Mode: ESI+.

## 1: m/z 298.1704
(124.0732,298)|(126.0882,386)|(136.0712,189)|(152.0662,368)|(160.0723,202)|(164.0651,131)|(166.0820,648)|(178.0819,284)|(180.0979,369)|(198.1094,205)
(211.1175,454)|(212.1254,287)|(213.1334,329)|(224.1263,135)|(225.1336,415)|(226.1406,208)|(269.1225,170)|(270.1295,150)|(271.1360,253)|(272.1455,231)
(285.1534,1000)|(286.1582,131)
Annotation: No annotation. tR 3.1 min.

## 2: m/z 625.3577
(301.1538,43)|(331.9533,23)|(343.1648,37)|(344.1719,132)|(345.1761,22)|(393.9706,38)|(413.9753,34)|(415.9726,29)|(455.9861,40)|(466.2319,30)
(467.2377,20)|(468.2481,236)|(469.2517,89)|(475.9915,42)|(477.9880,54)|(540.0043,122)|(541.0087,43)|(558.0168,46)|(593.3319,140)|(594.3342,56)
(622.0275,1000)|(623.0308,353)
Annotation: The ion is C34H49N4O7+. A better scan would help confirm this. Much of the strong signal is not assigned to this ion. tR 3.1 min.

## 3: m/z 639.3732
(136.0710,70) (C3H10N3O3+)|(156.0822,75)|(180.0994,122)|(301.1535,160) (C17H21N2O3+)|(302.1538,63) (C21H20NO+)|(329.1478,67) (C18H21N2O4+)|(331.1707,71)|(343.1628,380)|(344.1723,592) (C19H24N2O4+•)|(345.1783,96)
(466.2290,270)|(467.2399,117)|(468.2481,1000) (C26H34N3O5+)|(469.2532,279)|(470.2519,148)|(484.2424,73) (C26H34N3O6+)|(514.2411,88)|(591.3197,63)|(593.3314,841) (C33H45N4O6+ (C2H6O lost))|(594.3350,200)
(595.3345,75)|(639.3679,119) (C35H51N4O7+ precursor)
Annotation: Ion C35H51N4O7+, likely [M+H]+ of C35H50N4O7; structure open. tR 3.1 min.

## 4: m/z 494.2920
(98.0934,21)|(120.0817,30)|(126.0908,25)|(133.0643,30)|(136.0752,25)|(180.1009,36)|(210.1121,29)|(223.1606,22)|(244.0934,27)|(250.1690,23)
(371.1584,22)|(394.3069,28)|(396.3240,616) (C27H42NO+ (H2O4S lost))|(397.3281,176)|(398.3357,27)|(414.3358,1000) (C27H44NO2+ (SO3 lost))|(415.3394,253)|(416.3398,62)|(468.2357,30)|(473.3470,25)
(474.3555,29)|(494.2919,213) (C27H44NO5S+ precursor)
Annotation: Ion C27H44NO5S+, likely [M+H]+ of C27H43NO5S; structure open. tR 3.1 min.

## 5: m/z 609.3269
(164.0709,96) (C9H10NO2+)|(180.1015,1000) (C10H14NO2+)|(181.1041,148)|(182.0781,118)|(215.1409,64)|(283.1384,61) (C12H19N4O4+)|(301.1517,121) (C14H23NO6+•)|(303.1687,438) (C17H23N2O3+)|(304.1714,90)|(315.1313,87)
(317.1483,158) (C17H21N2O4+)|(317.1879,62)|(318.1523,77)|(320.1699,78) (C14H26NO7+)|(343.1648,84) (C19H23N2O4+)|(358.1895,110) (C23H24N3O+)|(359.1914,85) (C15H27N4O6+)|(468.2451,141)|(482.2298,64) (C31H32NO4+)|(484.2750,129)
(485.2839,68)|(593.3324,71)
Annotation: Tentative composition C33H45N4O7+. Class: Tetrapyrroles and derivatives. tR 3.3 min.

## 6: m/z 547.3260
(298.1657,31)|(299.1743,1000) (C18H23N2O2+)|(300.1783,299)|(301.1814,32)|(422.2424,81) (C25H32N3O3+)|(423.2472,123)|(424.2535,33)|(547.3273,118) (C32H43N4O4+ precursor)
Annotation: Ion C32H43N4O4+, likely [M+H]+ of C32H42N4O4; structure open. tR 3.3 min.

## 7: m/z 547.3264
(299.1746,1000) (C18H23N2O2+)|(300.1802,472)|(301.1885,272)|(422.2415,49) (C25H32N3O3+)|(423.2462,57)|(424.2585,259) (C25H34N3O3+)|(425.2617,102)|(426.2731,229) (C25H36N3O3+)|(427.2776,58)|(547.3259,70) (C32H43N4O4+ precursor)
Annotation: Ion C32H43N4O4+, likely [M+H]+ of C32H42N4O4; structure open. Class: Tetrapyrroles and derivatives. tR 3.3 min.

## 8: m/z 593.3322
(126.0910,56) (C7H12NO+)|(289.1544,111) (C16H21N2O3+)|(299.1366,135)|(301.1546,310) (C17H21N2O3+)|(302.1552,66)|(303.1682,99)|(329.1482,87) (C18H21N2O4+)|(335.2010,61)|(343.1636,248) (C19H23N2O4+)|(344.1708,670) (C19H24N2O4+•)
(345.1771,289)|(346.1825,72)|(408.2237,61)|(465.2199,109)|(466.2309,438) (C26H32N3O5+)|(467.2358,269)|(468.2467,862) (C26H34N3O5+)|(469.2524,334)|(470.2592,197)|(471.2637,69)
(591.3150,110)|(593.3306,1000) (C33H45N4O6+ precursor)
Annotation: Ion C33H45N4O6+, likely [M+H]+ of C33H44N4O6; structure open. Class: Tetrapyrroles and derivatives. tR 3.3 min.
Chance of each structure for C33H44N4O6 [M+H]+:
- 0.12 CCC1=C(C)C(=O)NC1CC1=NC(=Cc2[nH]c(CC3NC(=O)C(CC)C3C)c(C)c2CCC(=O)O)C(CCC(=O)O)=C1C (in silico)
- 0.04 CCC=C(C)C(Cc1[nH]c(C=C2N=C(CC3NC(=O)C(C)=C3CC)C(C)=C2CCC(=O)O)c(CCC(=O)O)c1C)NC=O
- 0.84 other

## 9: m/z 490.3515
(121.0623,137)|(135.0798,136) (C9H11O+)|(149.1295,138)|(161.1325,232) (C12H17+)|(165.0915,210)|(166.0912,144)|(168.1019,150) (C9H14NO2+)|(178.1226,145) (C11H16NO+)|(180.0990,211)|(255.2089,208) (C19H27+)
(273.2206,531) (C19H29O+)|(274.2234,209)|(371.2573,192) (C24H35O3+)|(383.2914,286)|(384.2950,342)|(412.3169,449)|(413.3261,169) (C27H43NO2+•)|(430.3314,1000) (C27H44NO3+ (C2H4O2 lost))|(431.3289,677)|(472.3391,582) (C29H46NO4+ (H2O lost))
(473.3384,181)|(490.3486,475) (C29H48NO5+ precursor)
Annotation: Ion C29H48NO5+, likely [M+H]+ of C29H47NO5; structure open. tR 3.5 min.
Chance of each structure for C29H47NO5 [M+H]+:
- 0.15 CC(=O)OC1CC(CO)CNC12OC1CC3C4CCC5CC(O)CCC5(C)C4CCC3(C)C1C2C (in silico)
- 0.03 CC(=O)OC1CCC2(C)C(CCC3C2CCC2(C)C3CC3OC4(NCC(CO)CC4O)C(C)C32)C1 (in silico)
- 0.82 other

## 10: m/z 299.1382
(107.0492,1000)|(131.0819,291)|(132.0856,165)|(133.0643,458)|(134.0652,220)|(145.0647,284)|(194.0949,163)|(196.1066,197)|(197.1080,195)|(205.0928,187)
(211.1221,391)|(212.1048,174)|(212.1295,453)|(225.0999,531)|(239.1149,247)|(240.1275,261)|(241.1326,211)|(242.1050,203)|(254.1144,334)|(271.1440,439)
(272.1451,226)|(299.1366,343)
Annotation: Ion C17H19N2O3+, likely [M+H]+ of C17H18N2O3; structure open. tR 3.5 min.

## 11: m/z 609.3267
(108.0794,104) (C7H10N+)|(126.0908,104) (C7H12NO+)|(148.0738,347) (C7H8N4+•)|(149.0797,78)|(150.0902,376) (C9H12NO+)|(166.0853,1000) (C9H12NO2+)|(167.0888,109)|(168.1010,937) (C9H14NO2+)|(169.1039,107)|(180.1014,106) (C10H14NO2+)
(273.1568,200)|(274.1658,97)|(275.1754,476) (C16H23N2O2+)|(276.1786,74)|(291.1691,331) (C16H23N2O3+)|(292.1730,86)|(292.9365,54)|(293.1846,562) (C16H25N2O3+)|(294.1878,118)|(303.1709,75)
(343.1729,71)|(591.3135,79)
Annotation: Ion C33H45N4O7+, likely [M+H]+ of C33H44N4O7; structure open. Class: Tetrapyrroles and derivatives. tR 3.6 min.
Chance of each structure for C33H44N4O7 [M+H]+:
- 0.10 CCC1=C(C)C(Cc2[nH]c(Cc3[nH]c(CC4NC(=O)C(C)=C4CCO)c(C)c3CCC(=O)O)c(CCC(=O)O)c2C)NC1=O
- 0.90 other

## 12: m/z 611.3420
(108.0799,136) (C7H10N+)|(126.0902,70) (C7H12NO+)|(148.0773,67)|(150.0899,508)|(151.0925,29)|(166.0856,277) (C9H12NO2+)|(167.0896,79)|(168.1014,1000) (C9H14NO2+)|(169.1037,106)|(180.1012,115) (C10H14NO2+)
(233.1656,73)|(273.1611,41)|(275.1744,513) (C16H23N2O2+)|(276.1784,54)|(277.1568,44)|(291.1693,72) (C16H23N2O3+)|(293.1854,784) (C16H25N2O3+)|(294.1883,161)|(299.1378,33)|(342.1599,30)
(466.2290,30)|(611.3340,58)
Annotation: Tentative composition C33H47N4O7+. tR 3.6 min.

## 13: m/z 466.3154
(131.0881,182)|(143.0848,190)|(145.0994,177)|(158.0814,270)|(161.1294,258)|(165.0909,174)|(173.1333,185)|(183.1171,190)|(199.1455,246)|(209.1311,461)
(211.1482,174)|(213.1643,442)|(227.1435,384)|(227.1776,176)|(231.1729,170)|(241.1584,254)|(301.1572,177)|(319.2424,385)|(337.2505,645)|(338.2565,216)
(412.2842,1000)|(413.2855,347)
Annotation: The ion is C26H44NO6+. A better scan would help confirm this. tR 3.6 min.

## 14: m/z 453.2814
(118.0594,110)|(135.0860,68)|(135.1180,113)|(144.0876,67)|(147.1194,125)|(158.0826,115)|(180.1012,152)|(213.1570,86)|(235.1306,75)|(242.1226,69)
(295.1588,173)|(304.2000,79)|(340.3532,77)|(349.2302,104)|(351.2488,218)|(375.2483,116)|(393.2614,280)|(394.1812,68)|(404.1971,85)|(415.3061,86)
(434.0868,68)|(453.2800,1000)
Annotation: Neutral losses: C2H4O2 to 393.2614. tR 3.6 min.

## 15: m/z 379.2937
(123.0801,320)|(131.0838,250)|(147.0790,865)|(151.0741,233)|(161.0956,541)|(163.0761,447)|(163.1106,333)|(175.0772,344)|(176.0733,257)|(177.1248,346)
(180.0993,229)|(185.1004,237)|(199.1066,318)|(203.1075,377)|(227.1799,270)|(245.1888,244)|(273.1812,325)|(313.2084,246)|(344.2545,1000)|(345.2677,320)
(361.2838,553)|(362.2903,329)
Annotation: Tentative composition C22H39N2O3+. A better scan would help confirm this. tR 3.6 min.

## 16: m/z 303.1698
(112.0742,208)|(123.0445,425) (C7H7O2+)|(124.0749,152) (C7H10NO+)|(129.0722,121)|(148.0742,197) (C9H10NO+)|(164.1039,179)|(166.0854,234) (C9H12NO2+)|(179.1325,176)|(180.1022,243) (C10H14NO2+)|(198.0878,103)
(213.1000,159)|(214.1081,124)|(215.1176,215) (C13H15N2O+ (C4H8O2 lost))|(215.1504,165)|(216.0717,125)|(228.1265,140)|(230.1385,180)|(243.1488,1000) (C15H19N2O+ (C2H4O2 lost))|(244.1505,295)|(274.1270,106)
(286.0405,144)|(303.1704,289) (C17H23N2O3+ precursor)
Annotation: Ion C17H23N2O3+, likely [M+H]+ of C17H22N2O3; structure open. tR 3.7 min.
Chance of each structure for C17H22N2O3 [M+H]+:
- 0.07 trichostatin A, CC(C=CC(=O)NO)=CC(C)C(=O)c1ccc(N(C)C)cc1
- 0.04 CCC1=C(C)C(=O)NC1=Cc1[nH]c(C)c(CC(=O)OC)c1C
- 0.03 CCC1=C(CC)C(=Cc2[nH]cc(CCC(=O)O)c2C)NC1=O
- 0.03 CCC1=C(C)C(=O)NC1=Cc1[nH]c(C)c(CCC(=O)O)c1C
- 0.83 other

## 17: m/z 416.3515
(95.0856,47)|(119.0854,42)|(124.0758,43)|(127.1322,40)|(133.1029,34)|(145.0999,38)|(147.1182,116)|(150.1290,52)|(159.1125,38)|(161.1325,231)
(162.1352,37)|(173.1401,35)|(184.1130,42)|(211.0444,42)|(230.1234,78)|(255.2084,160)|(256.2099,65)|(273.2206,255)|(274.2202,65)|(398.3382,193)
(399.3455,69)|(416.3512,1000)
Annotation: Tentatively Tomatidine, CC1CCC2(NC1)OC1CC3C4CCC5CC(O)CCC5(C)C4CCC3(C)C1C2C (C27H45NO2, [M+H]+). tR 3.9 min.

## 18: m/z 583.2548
(126.1011,86)|(141.0722,85)|(167.0723,84)|(182.1126,88) (C5H16N3O4+)|(201.1057,88)|(259.0580,100)|(272.1138,147) (C15H16N2O3+•)|(297.1218,1000) (C17H17N2O3+)|(297.1658,92)|(298.1228,152)
(299.1370,616) (C17H19N2O3+)|(299.1863,135) (C17H23N4O+)|(301.1515,152) (C14H23NO6+•)|(331.1749,129) (C17H23N4O3+)|(345.1779,99)|(360.1608,84)|(388.2055,88) (C29H26N+)|(415.0875,88)|(555.2615,88)|(558.0132,218)
(580.9979,90)|(583.2513,386) (C33H35N4O6+ precursor)
Annotation: Ion C33H35N4O6+, likely [M+H]+ of C33H34N4O6; structure open. A better scan would help confirm this. tR 3.9 min.

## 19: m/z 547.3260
(232.1167,35)|(243.1477,45) (C15H19N2O+)|(255.1477,286) (C16H19N2O+)|(256.1526,37)|(271.1435,71) (C16H19N2O2+)|(316.7148,34)|(333.1883,47)|(348.9994,35)|(349.2090,49)|(362.2185,114) (C20H30N2O4+•)
(377.2464,36)|(415.3020,34)|(420.2271,72) (C25H30N3O3+)|(421.2325,166)|(422.2425,1000) (C25H32N3O3+)|(423.2477,399)|(423.3031,46)|(424.2575,100) (C25H34N3O3+)|(425.2527,41)|(445.2053,34)
(545.3386,50)|(547.3286,191) (C32H43N4O4+ precursor)
Annotation: Tentative composition C32H43N4O4+. Class: Tetrapyrroles and derivatives. tR 4.0 min.

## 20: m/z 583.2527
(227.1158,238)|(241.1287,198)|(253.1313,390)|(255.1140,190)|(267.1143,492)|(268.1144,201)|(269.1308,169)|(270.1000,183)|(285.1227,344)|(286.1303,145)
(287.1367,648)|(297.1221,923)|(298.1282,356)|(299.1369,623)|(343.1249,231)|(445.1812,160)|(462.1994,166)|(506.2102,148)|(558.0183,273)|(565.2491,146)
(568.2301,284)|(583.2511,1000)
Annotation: Tentative composition C33H35N4O6+. tR 4.0 min.

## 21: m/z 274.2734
(96.0903,14)|(102.0917,61) (C5H12NO+)|(104.0729,16)|(106.0867,93) (C4H12NO2+)|(114.9208,15)|(115.0082,18)|(118.1480,15)|(140.0681,17)|(141.0627,16)|(142.9482,15)
(165.0607,15)|(184.0193,14)|(188.1162,21)|(200.1203,17)|(206.7944,18)|(226.0007,15)|(230.2456,47)|(256.2633,213) (C16H34NO+ (H2O lost))|(257.2699,25)|(258.2719,17)
(271.8230,17)|(274.2733,1000) (C16H36NO2+ precursor)
Annotation: The ion is C16H36NO2+. tR 4.1 min.
Chance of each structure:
- 0.28 Palmitic acid, CCCCCCCCCCCCCCCC(=O)O as [M+NH4]+
- 0.09 Lauryldiethanolamine, CCCCCCCCCCCCN(CCO)CCO as [M+H]+
- 0.63 other

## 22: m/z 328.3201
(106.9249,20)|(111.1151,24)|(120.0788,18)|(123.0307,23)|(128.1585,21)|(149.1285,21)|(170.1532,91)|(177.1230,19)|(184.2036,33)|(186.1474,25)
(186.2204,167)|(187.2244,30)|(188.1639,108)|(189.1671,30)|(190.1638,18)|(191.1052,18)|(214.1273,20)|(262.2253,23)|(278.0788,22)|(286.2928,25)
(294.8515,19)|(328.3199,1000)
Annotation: The ion is C20H42NO2+. tR 4.4 min.

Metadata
Species: Homo sapiens
Acquired on: maXis
Preparation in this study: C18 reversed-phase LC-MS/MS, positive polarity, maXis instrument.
Method: C18 LC-MS/MS, positive mode, maXis
Clinical group: inflammatory bowel disease
Material: stool
Project: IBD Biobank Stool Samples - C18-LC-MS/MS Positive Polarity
Keywords: Human, IBD, Stool
Accession: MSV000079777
